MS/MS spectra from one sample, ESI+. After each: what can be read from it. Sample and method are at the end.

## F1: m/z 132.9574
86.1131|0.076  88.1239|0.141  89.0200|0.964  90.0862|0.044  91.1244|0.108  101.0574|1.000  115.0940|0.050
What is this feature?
Reads as inorganic or metal-containing ion. This scan alone may not settle the call. Estimated probability 0.59. Observed at 10.5 min.

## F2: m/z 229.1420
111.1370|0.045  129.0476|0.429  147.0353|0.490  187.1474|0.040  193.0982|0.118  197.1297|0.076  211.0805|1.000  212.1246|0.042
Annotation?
Tentative composition C12H21O4+. This scan alone may not settle the call. Much of the strong signal is not assigned to this ion. Observed at 10.6 min.

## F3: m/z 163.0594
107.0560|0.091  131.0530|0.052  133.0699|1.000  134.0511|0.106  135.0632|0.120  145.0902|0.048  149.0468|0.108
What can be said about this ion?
Tentative composition C6H11O5+. This scan alone may not settle the call. Much of the strong signal is not assigned to this ion. Observed at 10.6 min.

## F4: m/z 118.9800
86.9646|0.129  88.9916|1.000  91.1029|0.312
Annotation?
Reads as inorganic or metal-containing ion. This scan alone may not settle the call. Estimated probability 0.78. Observed at 10.5 min.

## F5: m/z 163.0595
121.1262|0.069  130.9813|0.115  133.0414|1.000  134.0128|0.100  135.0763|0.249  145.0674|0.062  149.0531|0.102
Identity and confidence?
Tentative composition C6H11O5+. This scan alone may not settle the call. Much of the strong signal is not assigned to this ion. Observed at 10.5 min.

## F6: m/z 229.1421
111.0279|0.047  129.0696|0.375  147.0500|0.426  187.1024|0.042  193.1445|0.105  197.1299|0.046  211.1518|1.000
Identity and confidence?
Tentative composition C12H21O4+. This scan alone may not settle the call. Much of the strong signal is not assigned to this ion. Observed at 10.5 min.

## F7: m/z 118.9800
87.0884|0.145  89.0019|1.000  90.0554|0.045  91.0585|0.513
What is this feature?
Reads as inorganic or metal-containing ion. This scan alone may not settle the call. Estimated probability 0.78. Observed at 10.6 min.

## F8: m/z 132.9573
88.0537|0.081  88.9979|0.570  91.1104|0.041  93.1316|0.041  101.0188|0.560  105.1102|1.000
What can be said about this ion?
Reads as inorganic or metal-containing ion. This scan alone may not settle the call. Estimated probability 0.57. Observed at 10.6 min.

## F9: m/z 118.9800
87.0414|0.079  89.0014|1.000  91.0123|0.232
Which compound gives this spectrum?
Reads as inorganic or metal-containing ion. This scan alone may not settle the call. Estimated probability 0.78. Observed at 10.5 min.

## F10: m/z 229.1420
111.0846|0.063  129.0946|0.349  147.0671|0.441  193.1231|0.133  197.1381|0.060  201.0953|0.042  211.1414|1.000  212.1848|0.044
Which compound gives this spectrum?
Tentative composition C12H21O4+. This scan alone may not settle the call. Much of the strong signal is not assigned to this ion. Observed at 10.6 min.

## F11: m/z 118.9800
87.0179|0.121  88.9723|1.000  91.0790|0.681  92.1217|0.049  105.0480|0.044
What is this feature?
Reads as inorganic or metal-containing ion. This scan alone may not settle the call. Estimated probability 0.78. Observed at 10.6 min.

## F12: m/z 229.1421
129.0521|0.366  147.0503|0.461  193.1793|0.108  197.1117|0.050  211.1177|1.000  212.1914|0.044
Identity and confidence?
Tentative composition C12H21O4+. This scan alone may not settle the call. Much of the strong signal is not assigned to this ion. Observed at 10.5 min.

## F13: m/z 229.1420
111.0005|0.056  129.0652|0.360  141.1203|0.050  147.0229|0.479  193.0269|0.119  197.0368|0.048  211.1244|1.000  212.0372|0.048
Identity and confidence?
Tentative composition C12H21O4+. This scan alone may not settle the call. Much of the strong signal is not assigned to this ion. Observed at 10.6 min.

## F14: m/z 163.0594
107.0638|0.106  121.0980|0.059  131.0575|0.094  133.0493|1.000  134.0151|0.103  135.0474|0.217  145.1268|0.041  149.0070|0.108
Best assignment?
Precursor loses CH2O to 133.0493. Tentative composition C6H11O5+. This scan alone may not settle the call. Estimated probability 0.72. Observed at 10.5 min.

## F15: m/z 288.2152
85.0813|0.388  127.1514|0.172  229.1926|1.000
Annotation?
Tentative composition C15H30NO4+. This scan alone may not settle the call. Much of the strong signal is not assigned to this ion. Observed at 10.5 min.

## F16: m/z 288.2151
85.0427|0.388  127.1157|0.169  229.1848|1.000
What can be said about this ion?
Tentative composition C15H30NO4+. This scan alone may not settle the call. Much of the strong signal is not assigned to this ion. Observed at 10.5 min.

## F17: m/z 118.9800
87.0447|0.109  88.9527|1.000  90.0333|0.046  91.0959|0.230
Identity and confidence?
Reads as inorganic or metal-containing ion. This scan alone may not settle the call. Estimated probability 0.78. Observed at 10.5 min.

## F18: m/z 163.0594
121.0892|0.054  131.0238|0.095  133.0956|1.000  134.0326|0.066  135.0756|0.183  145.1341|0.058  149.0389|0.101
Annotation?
Tentative composition C6H11O5+. This scan alone may not settle the call. Much of the strong signal is not assigned to this ion. Observed at 10.5 min.

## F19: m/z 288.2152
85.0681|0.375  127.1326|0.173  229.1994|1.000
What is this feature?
Composition C15H30NO4+; not identified further. This scan alone may not settle the call. Much of the strong signal is not assigned to this ion. Observed at 10.6 min.

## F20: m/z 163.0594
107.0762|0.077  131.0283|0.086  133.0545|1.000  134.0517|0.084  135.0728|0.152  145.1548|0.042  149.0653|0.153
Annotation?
Tentative composition C6H11O5+. This scan alone may not settle the call. Much of the strong signal is not assigned to this ion. Observed at 10.6 min.

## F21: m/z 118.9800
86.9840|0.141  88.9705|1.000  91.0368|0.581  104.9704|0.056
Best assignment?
Reads as inorganic or metal-containing ion. This scan alone may not settle the call. Estimated probability 0.78. Observed at 10.6 min.

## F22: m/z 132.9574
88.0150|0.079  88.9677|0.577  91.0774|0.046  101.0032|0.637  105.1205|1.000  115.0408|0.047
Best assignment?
Reads as inorganic or metal-containing ion. This scan alone may not settle the call. Estimated probability 0.72. Observed at 10.5 min.

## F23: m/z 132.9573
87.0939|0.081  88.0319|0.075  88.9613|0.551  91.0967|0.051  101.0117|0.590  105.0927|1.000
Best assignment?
Reads as inorganic or metal-containing ion. This scan alone may not settle the call. Estimated probability 0.66. Observed at 10.6 min.

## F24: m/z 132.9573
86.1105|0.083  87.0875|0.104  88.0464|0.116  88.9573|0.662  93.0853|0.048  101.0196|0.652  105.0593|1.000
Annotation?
Reads as inorganic or metal-containing ion. This scan alone may not settle the call. Estimated probability 0.72. Observed at 10.6 min.

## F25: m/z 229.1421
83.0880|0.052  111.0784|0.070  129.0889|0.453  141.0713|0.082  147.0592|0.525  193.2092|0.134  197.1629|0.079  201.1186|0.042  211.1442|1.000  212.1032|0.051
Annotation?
Tentative composition C12H21O4+. This scan alone may not settle the call. Much of the strong signal is not assigned to this ion. Observed at 10.5 min.

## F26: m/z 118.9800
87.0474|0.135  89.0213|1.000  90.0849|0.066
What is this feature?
Reads as inorganic or metal-containing ion. This scan alone may not settle the call. Estimated probability 0.78. Observed at 10.5 min.

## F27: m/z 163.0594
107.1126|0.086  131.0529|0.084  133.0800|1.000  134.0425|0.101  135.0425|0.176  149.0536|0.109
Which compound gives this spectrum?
Tentative composition C6H11O5+. This scan alone may not settle the call. Much of the strong signal is not assigned to this ion. Observed at 10.6 min.

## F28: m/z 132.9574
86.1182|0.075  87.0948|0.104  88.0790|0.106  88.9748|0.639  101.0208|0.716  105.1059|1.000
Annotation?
Reads as inorganic or metal-containing ion. This scan alone may not settle the call. Estimated probability 0.73. Observed at 10.5 min.

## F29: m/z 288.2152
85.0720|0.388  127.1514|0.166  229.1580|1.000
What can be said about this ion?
Tentative composition C15H30NO4+. This scan alone may not settle the call. Much of the strong signal is not assigned to this ion. Observed at 10.6 min.

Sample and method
Organism or sample type: Homo sapiens
Mass spectrometer: LTQ Orbitrap Velos (Thermo Scientific)
Preparation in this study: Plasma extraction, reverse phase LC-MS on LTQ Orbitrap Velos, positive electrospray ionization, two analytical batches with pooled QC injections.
Material: maternal plasma
Dataset: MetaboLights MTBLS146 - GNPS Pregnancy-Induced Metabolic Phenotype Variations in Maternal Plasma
Keywords: Homo sapiens
MassIVE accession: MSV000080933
